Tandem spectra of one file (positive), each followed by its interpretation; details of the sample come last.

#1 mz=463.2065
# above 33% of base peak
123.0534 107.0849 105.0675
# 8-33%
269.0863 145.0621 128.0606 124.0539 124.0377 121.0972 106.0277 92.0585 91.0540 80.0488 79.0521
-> Unknown. Retention 53 s.

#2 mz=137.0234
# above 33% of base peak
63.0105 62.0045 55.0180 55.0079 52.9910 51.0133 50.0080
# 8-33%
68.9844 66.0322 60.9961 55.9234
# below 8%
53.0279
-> The ion is C7H5O3+. This scan alone may not settle the call. Some main peaks are unassigned, so the spectrum may be mixed. Retention 56 s.

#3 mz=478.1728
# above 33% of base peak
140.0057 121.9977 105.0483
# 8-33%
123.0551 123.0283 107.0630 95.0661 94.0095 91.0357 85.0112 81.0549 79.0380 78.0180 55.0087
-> By mass alone: 79.0380 C2H7O3+. Retention 58 s.

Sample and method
Sample origin: Antarctic bacteria
Mass spectrometer: Agilent QTOF
Medium: ISP2
Project: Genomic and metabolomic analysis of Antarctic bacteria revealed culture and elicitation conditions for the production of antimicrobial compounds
